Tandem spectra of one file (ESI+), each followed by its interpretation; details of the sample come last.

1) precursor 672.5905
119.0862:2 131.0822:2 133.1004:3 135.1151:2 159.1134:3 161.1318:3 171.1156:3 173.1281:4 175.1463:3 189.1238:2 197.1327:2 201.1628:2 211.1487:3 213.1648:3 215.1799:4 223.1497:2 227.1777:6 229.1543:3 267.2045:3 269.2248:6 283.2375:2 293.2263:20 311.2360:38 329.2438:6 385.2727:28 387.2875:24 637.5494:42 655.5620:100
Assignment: Tentative composition C43H78NO4+. Retention time: 8.5 min.
Peak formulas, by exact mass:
655.5620: C43H75O4+ (NH3 lost)
387.2875: C25H39O3+
311.2360: C22H31O+
293.2263: C22H29+
269.2248: C20H29+
215.1799: C16H23+

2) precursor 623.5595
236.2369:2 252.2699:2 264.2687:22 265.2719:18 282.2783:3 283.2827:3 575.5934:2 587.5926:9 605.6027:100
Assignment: Tentative composition C39H75O5+. Much of the strong signal is not assigned to this ion. Retention time: 8.5 min.

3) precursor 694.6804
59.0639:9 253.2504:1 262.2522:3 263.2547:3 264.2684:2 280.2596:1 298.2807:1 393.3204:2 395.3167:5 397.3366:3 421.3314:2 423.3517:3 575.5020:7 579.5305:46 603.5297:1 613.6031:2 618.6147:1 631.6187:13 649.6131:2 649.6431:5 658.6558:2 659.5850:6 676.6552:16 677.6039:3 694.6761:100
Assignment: Reads as inorganic or metal-containing ion. Confidence 0.80. Retention time: 8.6 min.

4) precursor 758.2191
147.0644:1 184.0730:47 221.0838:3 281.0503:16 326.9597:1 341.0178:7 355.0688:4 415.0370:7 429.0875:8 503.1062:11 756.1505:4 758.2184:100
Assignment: Reads as siloxane background ion. Confidence 0.95. Retention time: 8.6 min.

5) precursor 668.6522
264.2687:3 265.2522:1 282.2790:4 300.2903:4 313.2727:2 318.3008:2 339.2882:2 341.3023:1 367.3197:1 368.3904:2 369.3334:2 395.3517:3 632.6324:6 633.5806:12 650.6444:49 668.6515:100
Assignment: Tentatively the lipid Cer 42:0;O3 (C42H85NO4, [M+H]+). Confidence 0.53. Retention time: 8.7 min.
Peak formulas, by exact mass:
668.6515: precursor
650.6444: C42H84NO3+ (H2O lost)
632.6324: C42H82NO2+ (2 H2O lost)
318.3008: C18H40NO3+
300.2903: C18H38NO2+
282.2790: C18H36NO+
264.2687: C18H34N+

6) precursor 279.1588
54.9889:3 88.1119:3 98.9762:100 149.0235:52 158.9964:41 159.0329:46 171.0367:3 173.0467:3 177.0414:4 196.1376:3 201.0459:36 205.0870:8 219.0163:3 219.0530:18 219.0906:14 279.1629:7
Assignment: Tentative composition C16H23O4+. Possibly formed in the source. Much of the strong signal is not assigned to this ion. Retention time: 8.8 min.

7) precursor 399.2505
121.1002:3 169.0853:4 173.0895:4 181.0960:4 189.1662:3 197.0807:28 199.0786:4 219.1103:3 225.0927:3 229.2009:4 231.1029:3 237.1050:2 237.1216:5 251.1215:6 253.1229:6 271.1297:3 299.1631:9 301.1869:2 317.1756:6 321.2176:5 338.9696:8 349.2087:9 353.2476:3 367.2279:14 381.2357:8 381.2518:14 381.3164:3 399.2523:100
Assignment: Tentative composition C25H35O4+. A better scan would help confirm this. Retention time: 8.9 min.

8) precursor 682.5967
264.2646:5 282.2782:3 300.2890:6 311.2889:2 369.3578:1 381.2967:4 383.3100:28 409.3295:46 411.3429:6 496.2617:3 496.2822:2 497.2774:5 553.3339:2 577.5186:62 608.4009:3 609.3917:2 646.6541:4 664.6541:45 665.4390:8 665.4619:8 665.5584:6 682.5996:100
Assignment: Tentative composition C41H80NO6+. Retention time: 8.9 min.
Peak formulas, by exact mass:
682.5996: precursor
577.5186: C37H69O4+
409.3295: C25H45O4+
300.2890: C18H38NO2+
282.2782: C18H36NO+

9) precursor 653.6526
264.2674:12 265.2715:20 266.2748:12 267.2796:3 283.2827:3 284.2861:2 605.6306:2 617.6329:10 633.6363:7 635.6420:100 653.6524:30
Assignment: Neutral losses: H2O to 635.6420. Candidate ion formulas, none certain: C41H85N2O3+ (58% of fragment height). Top candidate: [M+H]+ of C41H84N2O3. If C41H85N2O3+: assigned ions: 635.6420 C41H83N2O2+, 617.6329 C41H81N2O+, 264.2674 C18H34N+. Retention time: 8.9 min.

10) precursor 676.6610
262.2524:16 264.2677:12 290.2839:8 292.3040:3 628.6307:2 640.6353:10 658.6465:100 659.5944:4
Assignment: Tentatively the lipid Cer 44:2;O2 (C44H85NO3, [M+H]+). Confidence 0.60. Retention time: 8.9 min.
Peak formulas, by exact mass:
658.6465: C44H84NO2+ (H2O lost)
640.6353: C44H82NO+ (2 H2O lost)
290.2839: C20H36N+
264.2677: C18H34N+
262.2524: C18H32N+

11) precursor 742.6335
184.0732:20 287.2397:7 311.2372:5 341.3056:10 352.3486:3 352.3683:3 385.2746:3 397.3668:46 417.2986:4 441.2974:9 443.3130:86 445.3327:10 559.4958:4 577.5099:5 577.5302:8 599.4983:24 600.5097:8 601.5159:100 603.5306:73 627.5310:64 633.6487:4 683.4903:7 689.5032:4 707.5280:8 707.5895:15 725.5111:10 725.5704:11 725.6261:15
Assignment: Tentative composition C47H84NO5+. Retention time: 8.9 min.
Peak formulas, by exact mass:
627.5310: C41H71O4+
603.5306: C39H71O4+
601.5159: C39H69O4+
445.3327: C28H45O4+
443.3130: C28H43O4+
397.3668: C25H49O3+
341.3056: C21H41O3+
311.2372: C22H31O+
184.0732: C9H12O4+•

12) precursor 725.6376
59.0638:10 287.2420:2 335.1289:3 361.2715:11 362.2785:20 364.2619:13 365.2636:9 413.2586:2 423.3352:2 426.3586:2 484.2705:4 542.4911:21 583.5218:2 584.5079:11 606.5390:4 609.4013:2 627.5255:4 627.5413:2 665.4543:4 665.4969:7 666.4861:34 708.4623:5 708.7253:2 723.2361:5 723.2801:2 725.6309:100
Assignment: Tentative composition C43H85N2O6+. Another ion of the same compound would help confirm this. Retention time: 9.1 min.

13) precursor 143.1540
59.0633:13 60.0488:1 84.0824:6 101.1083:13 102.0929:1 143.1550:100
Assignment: Likely formula C8H18N2 ([M+H]+, ion C8H19N2+). Retention time: 9.2 min.

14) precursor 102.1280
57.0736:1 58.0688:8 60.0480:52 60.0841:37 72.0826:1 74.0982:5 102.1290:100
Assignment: Tentative composition C6H16N+. Retention time: 9.2 min.

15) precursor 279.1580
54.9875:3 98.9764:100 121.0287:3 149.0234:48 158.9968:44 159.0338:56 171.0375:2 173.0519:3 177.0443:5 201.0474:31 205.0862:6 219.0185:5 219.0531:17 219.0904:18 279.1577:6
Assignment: Likely calcium adduct ion: CaC10H27N2O4+. Confidence 0.73. Retention time: 9.3 min.

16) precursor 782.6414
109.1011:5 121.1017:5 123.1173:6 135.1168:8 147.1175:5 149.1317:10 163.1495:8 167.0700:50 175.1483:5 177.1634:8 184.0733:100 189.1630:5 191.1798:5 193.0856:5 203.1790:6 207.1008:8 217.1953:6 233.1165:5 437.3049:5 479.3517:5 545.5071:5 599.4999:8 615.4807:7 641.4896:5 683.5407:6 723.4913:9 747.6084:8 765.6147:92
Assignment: Neutral losses: NH3 to 765.6147. Small ions: 149.1317 C11H17+, 147.1175 C11H15+, 135.1168 C10H15+, 123.1173 C9H15+. Retention time: 9.3 min.

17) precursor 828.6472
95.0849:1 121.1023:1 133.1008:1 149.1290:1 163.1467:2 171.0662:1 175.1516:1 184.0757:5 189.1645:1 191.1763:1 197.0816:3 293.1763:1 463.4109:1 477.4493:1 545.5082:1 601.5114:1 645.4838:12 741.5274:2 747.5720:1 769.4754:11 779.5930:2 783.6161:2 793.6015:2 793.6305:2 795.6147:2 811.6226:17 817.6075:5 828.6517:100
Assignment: Tentative composition C47H91NO8P+. A better scan would help confirm this. Confidence 0.72. Retention time: 9.3 min.
Peak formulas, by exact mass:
828.6517: precursor
811.6226: C47H88O8P+ (NH3 lost)
795.6147: C46H86NO7P+•
793.6305: C47H88NO6P+•
783.6161: C45H86NO7P+•
779.5930: C46H84O7P+ (CH7NO lost)
747.5720: C45H80O6P+ (C2H11NO2 lost)
645.4838: C36H70O7P+
293.1763: C17H25O4+
197.0816: C10H13O4+
189.1645: C14H21+
184.0757: C12H10NO+
171.0662: C8H11O4+
133.1008: C10H13+
95.0849: C7H11+

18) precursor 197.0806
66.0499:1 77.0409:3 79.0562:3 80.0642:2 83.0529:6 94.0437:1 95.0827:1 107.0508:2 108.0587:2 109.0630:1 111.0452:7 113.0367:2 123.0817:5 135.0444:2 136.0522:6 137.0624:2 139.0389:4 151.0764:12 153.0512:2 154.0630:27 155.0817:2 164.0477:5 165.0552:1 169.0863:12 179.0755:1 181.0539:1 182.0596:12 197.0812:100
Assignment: Likely formula C10H12O4 ([M+H]+, ion C10H13O4+). A better scan would help confirm this. Confidence 0.92. Retention time: 9.5 min.
Peak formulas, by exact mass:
197.0812: precursor
169.0863: C9H13O3+ (CO lost)
165.0552: C9H9O3+ (CH4O lost)
164.0477: C9H8O3+•
154.0630: C8H10O3+•
151.0764: C9H11O2+ (CH2O2 lost)
139.0389: C7H7O3+ (C3H6O lost)
136.0522: C8H8O2+•
135.0444: C8H7O2+ (C2H6O2 lost)
Chance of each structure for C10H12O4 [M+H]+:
0.06 2,6-dimethoxy-3,5-dimethylcyclohexa-2,5-diene-1,4-dione, COC1=C(C)C(=O)C(C)=C(OC)C1=O
0.04 4,5-dimethoxy-3,6-dimethylcyclohexa-3,5-diene-1,2-dione, COC1=C(C)C(=O)C(=O)C(C)=C1OC
0.90 none of these

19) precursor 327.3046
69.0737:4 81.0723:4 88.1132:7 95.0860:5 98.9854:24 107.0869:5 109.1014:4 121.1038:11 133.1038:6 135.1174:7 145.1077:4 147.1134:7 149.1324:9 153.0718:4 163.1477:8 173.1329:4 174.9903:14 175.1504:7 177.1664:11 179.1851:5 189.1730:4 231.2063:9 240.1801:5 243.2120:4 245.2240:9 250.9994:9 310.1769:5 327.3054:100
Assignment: Small ions: 173.1329 C13H17+, 163.1477 C12H19+, 149.1324 C11H17+, 135.1174 C10H15+, 109.1014 C8H13+, 95.0860 C7H11+. Retention time: 9.5 min.

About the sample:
Species: Mus musculus
Study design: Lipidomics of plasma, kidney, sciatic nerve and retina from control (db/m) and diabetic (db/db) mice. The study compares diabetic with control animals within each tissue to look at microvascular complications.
Run details: material: kidney; enos background: +/+; genotype: db/db; health: diabetic
Data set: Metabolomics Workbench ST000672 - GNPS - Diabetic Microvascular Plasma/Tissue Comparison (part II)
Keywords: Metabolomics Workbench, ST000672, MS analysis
